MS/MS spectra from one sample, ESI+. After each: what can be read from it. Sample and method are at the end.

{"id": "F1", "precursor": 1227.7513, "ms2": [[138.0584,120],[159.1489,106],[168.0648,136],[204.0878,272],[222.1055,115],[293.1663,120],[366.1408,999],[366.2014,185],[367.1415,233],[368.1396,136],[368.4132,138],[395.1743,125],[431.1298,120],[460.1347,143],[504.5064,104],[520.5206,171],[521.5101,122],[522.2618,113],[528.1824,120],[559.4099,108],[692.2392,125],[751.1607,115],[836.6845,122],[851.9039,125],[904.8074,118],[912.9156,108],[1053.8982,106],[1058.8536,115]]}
Best ion formula, uncertain: C60H111N2O23+. A better scan would help confirm this. Estimated probability 0.73. Eluted at 402 s.
Fragment ions: 159.1489 C8H19N2O+; 168.0648 C8H10NO3+; 204.0878 C8H14NO5+; 293.1663 C19H21N2O+; 366.1408 C14H24NO10+; 368.1396 C25H20O3+•; 395.1743 C26H23N2O2+; 460.1347 C33H18NO2+; 836.6845 C46H94NO11+
Chance of each structure for C60H110N2O23 [M+H]+: Gb4Cer d18:1/16:0, CCCCCCCCCCCCCC=CC(O)C(COC1OC(CO)C(OC2OC(CO)C(OC3OC(CO)C(O)C(OC4OC(CO)C(O)C(O)C4NC(C)=O)C3O)C(O)C2O)C(O)C1O)NC(=O)CCCCCCCCCCCCCCC 9%; Gb4Cer d18:0/16:1, CCCCCCC=CCCCCCCCC(=O)NC(COC1OC(CO)C(OC2OC(CO)C(OC3OC(CO)C(O)C(OC4OC(CO)C(O)C(O)C4NC(C)=O)C3O)C(O)C2O)C(O)C1O)C(O)CCCCCCCCCCCCCCC 6%; GA1 d18:1/16:0, CCCCCCCCCCCCCC=CC(O)C(COC1OC(CO)C(OC2OC(CO)C(OC3OC(CO)C(O)C(OC4OC(CO)C(O)C(O)C4O)C3NC(C)=O)C(O)C2O)C(O)C1O)NC(=O)CCCCCCCCCCCCCCC 5%; GA1 d20:0/14:1, CCCCC=CCCCCCCCC(=O)NC(COC1OC(CO)C(OC2OC(CO)C(OC3OC(CO)C(O)C(OC4OC(CO)C(O)C(O)C4O)C3NC(C)=O)C(O)C2O)C(O)C1O)C(O)CCCCCCCCCCCCCCCCC 3%; none of these 77%

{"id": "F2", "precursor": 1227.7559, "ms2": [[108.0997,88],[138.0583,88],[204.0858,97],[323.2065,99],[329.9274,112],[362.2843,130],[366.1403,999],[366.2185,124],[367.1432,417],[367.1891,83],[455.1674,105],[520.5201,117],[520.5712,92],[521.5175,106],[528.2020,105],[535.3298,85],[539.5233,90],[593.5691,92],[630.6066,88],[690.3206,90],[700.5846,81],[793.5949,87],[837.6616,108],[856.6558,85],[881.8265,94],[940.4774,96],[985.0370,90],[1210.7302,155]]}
Best ion formula, uncertain: C60H111N2O23+. Likely class: Sphingolipids. Estimated probability 0.74. Eluted at 425 s.
Fragment ions: 204.0858 C8H14NO5+; 323.2065 C15H31O7+; 362.2843 C26H36N+; 366.1403 C14H24NO10+; 366.2185 C24H30O3+•; 367.1891 C23H27O4+; 793.5949 C45H81N2O9+; 837.6616 C46H93O12+; 940.4774 C43H74NO21+; 1210.7302 C60H108NO23+ (NH3 lost)
Chance of each structure for C60H110N2O23 [M+H]+: Gb4Cer d18:1/16:0, CCCCCCCCCCCCCC=CC(O)C(COC1OC(CO)C(OC2OC(CO)C(OC3OC(CO)C(O)C(OC4OC(CO)C(O)C(O)C4NC(C)=O)C3O)C(O)C2O)C(O)C1O)NC(=O)CCCCCCCCCCCCCCC 13%; Gb4Cer d18:0/16:1, CCCCCCC=CCCCCCCCC(=O)NC(COC1OC(CO)C(OC2OC(CO)C(OC3OC(CO)C(O)C(OC4OC(CO)C(O)C(O)C4NC(C)=O)C3O)C(O)C2O)C(O)C1O)C(O)CCCCCCCCCCCCCCC 12%; GA1 d18:1/16:0, CCCCCCCCCCCCCC=CC(O)C(COC1OC(CO)C(OC2OC(CO)C(OC3OC(CO)C(O)C(OC4OC(CO)C(O)C(O)C4O)C3NC(C)=O)C(O)C2O)C(O)C1O)NC(=O)CCCCCCCCCCCCCCC 8%; GA1 d20:0/14:1, CCCCC=CCCCCCCCC(=O)NC(COC1OC(CO)C(OC2OC(CO)C(OC3OC(CO)C(O)C(OC4OC(CO)C(O)C(O)C4O)C3NC(C)=O)C(O)C2O)C(O)C1O)C(O)CCCCCCCCCCCCCCCCC 5%; none of these 62%

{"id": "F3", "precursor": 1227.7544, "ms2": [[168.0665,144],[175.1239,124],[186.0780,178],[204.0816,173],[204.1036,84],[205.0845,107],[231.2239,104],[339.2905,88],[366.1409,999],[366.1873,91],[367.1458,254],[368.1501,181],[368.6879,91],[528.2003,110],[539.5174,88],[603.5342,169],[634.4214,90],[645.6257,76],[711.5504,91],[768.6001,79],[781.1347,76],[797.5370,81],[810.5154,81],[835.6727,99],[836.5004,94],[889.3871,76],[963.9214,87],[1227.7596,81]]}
C60H111N2O23+; most likely C60H110N2O23 as [M+H]+. No structure assigned. Estimated probability 0.74. Eluted at 463 s.
Fragment ions: 175.1239 C11H15N2+; 186.0780 C11H10N2O+•; 204.0816 C15H10N+; 205.0845 C12H13O3+; 339.2905 C21H39O3+; 366.1409 C14H24NO10+; 368.1501 C21H22NO5+; 711.5504 C40H75N2O8+; 768.6001 C44H82NO9+; 810.5154 C40H76NO15+; 835.6727 C49H91N2O8+; 836.5004 C41H74NO16+; 889.3871 C38H65O23+; 1227.7596 precursor
Chance of each structure for C60H110N2O23 [M+H]+: GA1 d18:1/16:0, CCCCCCCCCCCCCC=CC(O)C(COC1OC(CO)C(OC2OC(CO)C(OC3OC(CO)C(O)C(OC4OC(CO)C(O)C(O)C4O)C3NC(C)=O)C(O)C2O)C(O)C1O)NC(=O)CCCCCCCCCCCCCCC 12%; Gb4Cer d18:1/16:0, CCCCCCCCCCCCCC=CC(O)C(COC1OC(CO)C(OC2OC(CO)C(OC3OC(CO)C(O)C(OC4OC(CO)C(O)C(O)C4NC(C)=O)C3O)C(O)C2O)C(O)C1O)NC(=O)CCCCCCCCCCCCCCC 12%; GA1 d18:0/28:5, CCCCCCC=CCCCCCCCC(=O)NC(COC1OC(CO)C(OC2OC(CO)C(OC3OC(CO)C(O)C(OC4OC(CO)C(O)C(O)C4O)C3NC(C)=O)C(O)C2O)C(O)C1O)C(O)CCCCCCCCCCCCCCC 6%; GA1 d18:0/32:6, CCCCCCCCCC=CCCCCC(=O)NC(COC1OC(CO)C(OC2OC(CO)C(OC3OC(CO)C(O)C(OC4OC(CO)C(O)C(O)C4O)C3NC(C)=O)C(O)C2O)C(O)C1O)C(O)CCCCCCCCCCCCCCC 4%; GA1 d20:0/14:1, CCCCC=CCCCCCCCC(=O)NC(COC1OC(CO)C(OC2OC(CO)C(OC3OC(CO)C(O)C(OC4OC(CO)C(O)C(O)C4O)C3NC(C)=O)C(O)C2O)C(O)C1O)C(O)CCCCCCCCCCCCCCCCC 4%; none of these 62%

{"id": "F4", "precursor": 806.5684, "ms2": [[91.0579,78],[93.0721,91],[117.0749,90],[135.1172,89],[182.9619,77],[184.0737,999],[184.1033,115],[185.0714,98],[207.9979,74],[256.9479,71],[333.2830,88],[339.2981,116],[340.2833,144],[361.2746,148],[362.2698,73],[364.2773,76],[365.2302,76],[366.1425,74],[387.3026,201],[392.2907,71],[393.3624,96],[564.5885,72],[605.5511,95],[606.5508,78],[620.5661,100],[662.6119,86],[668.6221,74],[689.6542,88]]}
Likely the lipid PC 38:6 (C46H80NO8P, [M+H]+). Estimated probability 0.74. Eluted at 482 s.
Fragment ions: 135.1172 C10H15+; 340.2833 C20H38NO3+; 361.2746 C23H37O3+; 362.2698 C22H36NO3+; 365.2302 C21H33O5+; 392.2907 C20H43NO4P+; 605.5511 C39H73O4+

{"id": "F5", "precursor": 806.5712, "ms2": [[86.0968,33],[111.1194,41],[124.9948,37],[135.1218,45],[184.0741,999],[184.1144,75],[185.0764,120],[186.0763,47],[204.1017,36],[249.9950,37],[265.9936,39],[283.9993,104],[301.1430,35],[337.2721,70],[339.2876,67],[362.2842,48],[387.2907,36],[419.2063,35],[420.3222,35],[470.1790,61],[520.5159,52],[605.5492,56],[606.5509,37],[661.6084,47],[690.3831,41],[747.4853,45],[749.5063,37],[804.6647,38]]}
Likely the lipid PC 38:6 (C46H80NO8P, [M+H]+). Estimated probability 0.74. Eluted at 528 s.
Fragment ions: 337.2721 C21H37O3+; 339.2876 C21H39O3+; 362.2842 C26H36N+; 605.5492 C39H73O4+; 661.6084 C43H81O4+

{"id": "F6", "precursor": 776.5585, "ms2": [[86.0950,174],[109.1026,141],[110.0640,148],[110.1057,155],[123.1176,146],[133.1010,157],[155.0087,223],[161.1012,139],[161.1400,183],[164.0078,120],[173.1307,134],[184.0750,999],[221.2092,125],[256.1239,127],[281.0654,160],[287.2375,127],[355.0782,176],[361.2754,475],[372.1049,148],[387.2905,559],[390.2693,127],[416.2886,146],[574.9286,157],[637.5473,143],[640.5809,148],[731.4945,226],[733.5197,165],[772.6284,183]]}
Best ion formula, uncertain: C45H79NO7P+. Eluted at 685 s.
Fragment ions: 123.1176 C9H15+; 133.1010 C10H13+; 287.2375 C20H31O+; 387.2905 C25H39O3+; 733.5197 C43H74O7P+ (C2H5N lost)

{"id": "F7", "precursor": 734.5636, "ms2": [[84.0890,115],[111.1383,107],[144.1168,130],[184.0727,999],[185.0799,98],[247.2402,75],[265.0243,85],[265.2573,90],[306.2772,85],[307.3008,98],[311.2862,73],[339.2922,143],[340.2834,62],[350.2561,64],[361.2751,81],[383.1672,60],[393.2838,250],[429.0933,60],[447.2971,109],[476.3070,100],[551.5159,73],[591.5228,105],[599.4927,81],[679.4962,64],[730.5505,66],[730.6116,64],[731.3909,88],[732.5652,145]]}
Tentative formulas, best first: C40H82NO6P2+ (score 0.13, explains 72%). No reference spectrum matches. Eluted at 707 s.

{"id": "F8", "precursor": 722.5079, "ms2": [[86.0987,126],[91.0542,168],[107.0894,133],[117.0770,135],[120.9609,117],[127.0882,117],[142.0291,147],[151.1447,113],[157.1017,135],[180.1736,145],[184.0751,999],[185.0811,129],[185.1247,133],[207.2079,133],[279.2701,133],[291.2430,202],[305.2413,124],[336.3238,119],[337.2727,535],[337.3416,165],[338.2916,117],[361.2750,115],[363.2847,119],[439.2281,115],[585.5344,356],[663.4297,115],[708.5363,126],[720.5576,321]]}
Fragments with one fitting formula: 157.1017 C12H13+, 91.0542 C7H7+. Commonly read as 91.0542 (benzyl or tropylium), though other structures fit. Formula: undetermined. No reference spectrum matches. Eluted at 773 s.

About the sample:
Instrument: maXis
Study design: Sputum samples from people with cystic fibrosis, healthy controls and a control group were grown in artificial media mimicking the CF lung at different pH values. The design tests how medium pH affects the metabolome of the resulting cultures. Raw sputum samples are also included.
Run type: blank
Study: WinCF pH Experiments
Accession: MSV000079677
